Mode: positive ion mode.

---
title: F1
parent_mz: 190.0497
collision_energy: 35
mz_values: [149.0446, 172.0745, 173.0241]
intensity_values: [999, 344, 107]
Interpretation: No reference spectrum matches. No confident formula. The spectrum may be mixed. Observed at 2097 s.

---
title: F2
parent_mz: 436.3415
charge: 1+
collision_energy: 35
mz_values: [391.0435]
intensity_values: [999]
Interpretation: Tentative composition C26H46NO4+. Much of the strong signal is not assigned to this ion. Observed at 2168 s.

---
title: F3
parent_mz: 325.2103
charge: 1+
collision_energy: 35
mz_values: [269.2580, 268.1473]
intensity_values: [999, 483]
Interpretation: Tentative composition C20H26N3O+. The selected precursor is its M+1 isotope peak. Observed at 2092 s.

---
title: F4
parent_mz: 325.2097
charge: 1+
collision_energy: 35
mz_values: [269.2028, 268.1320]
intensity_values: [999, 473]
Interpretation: Tentative composition C20H26N3O+. The selected precursor is its M+1 isotope peak. Observed at 2066 s.

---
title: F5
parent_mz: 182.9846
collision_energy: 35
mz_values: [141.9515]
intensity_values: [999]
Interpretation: Likely inorganic or metal-containing ion. Estimated probability 0.65. Observed at 1983 s.

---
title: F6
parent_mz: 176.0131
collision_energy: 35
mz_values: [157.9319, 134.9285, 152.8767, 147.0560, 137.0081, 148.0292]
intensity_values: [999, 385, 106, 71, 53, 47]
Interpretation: Likely inorganic or metal-containing ion. Estimated probability 0.65. The spectrum may be mixed. Observed at 2069 s.

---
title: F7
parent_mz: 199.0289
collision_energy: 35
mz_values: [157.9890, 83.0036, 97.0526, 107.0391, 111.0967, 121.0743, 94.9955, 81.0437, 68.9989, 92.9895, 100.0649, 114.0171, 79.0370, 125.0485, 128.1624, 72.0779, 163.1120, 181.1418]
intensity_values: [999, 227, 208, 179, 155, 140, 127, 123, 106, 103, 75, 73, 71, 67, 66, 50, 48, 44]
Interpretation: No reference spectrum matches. Ranked ion formulas (unconfirmed): C6H7N4O2S+ 0.16. Observed at 2092 s.

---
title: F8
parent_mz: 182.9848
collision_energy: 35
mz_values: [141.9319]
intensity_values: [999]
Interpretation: Likely inorganic or metal-containing ion. Estimated probability 0.65. Observed at 2031 s.

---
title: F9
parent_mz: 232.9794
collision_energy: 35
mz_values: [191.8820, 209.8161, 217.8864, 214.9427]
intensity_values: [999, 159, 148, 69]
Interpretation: Likely inorganic or metal-containing ion. Estimated probability 0.80. Observed at 2007 s.

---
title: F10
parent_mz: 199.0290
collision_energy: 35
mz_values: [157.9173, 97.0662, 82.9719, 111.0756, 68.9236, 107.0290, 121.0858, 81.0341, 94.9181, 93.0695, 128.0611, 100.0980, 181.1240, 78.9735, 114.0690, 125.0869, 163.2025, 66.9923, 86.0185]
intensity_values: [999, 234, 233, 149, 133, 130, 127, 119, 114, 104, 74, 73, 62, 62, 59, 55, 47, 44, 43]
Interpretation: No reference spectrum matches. No confident formula. By mass alone: 81.0341 C5H5O+. Observed at 2011 s.

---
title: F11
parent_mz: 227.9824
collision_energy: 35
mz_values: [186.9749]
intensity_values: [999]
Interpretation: Likely inorganic or metal-containing ion. A better scan would help confirm this. Estimated probability 0.78. Observed at 2193 s.

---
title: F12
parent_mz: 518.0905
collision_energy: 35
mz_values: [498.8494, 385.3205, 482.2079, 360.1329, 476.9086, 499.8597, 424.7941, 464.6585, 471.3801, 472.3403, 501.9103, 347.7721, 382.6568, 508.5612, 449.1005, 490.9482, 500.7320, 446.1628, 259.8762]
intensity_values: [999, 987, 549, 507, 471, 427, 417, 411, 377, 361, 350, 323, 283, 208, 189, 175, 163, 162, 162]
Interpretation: Likely inorganic or metal-containing ion. Estimated probability 0.65. The spectrum may be mixed. Observed at 1993 s.

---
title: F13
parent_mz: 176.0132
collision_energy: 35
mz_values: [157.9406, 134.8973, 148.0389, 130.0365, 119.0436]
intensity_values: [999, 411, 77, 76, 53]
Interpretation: Likely inorganic or metal-containing ion. Estimated probability 0.65. Observed at 2021 s.

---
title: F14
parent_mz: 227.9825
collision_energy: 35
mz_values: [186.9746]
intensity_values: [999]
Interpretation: Likely inorganic or metal-containing ion. Estimated probability 0.65. Observed at 1984 s.

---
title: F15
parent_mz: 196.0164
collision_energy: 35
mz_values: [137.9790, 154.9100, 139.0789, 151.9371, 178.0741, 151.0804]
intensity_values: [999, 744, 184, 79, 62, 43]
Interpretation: Likely inorganic or metal-containing ion. Estimated probability 0.65. The spectrum may be mixed. Observed at 2157 s.

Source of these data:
Acquired on: LTQ-FT (Thermo Fisher Scientific)
Sample metadata: blank injection
Dataset: LC-MS analysis of parsley
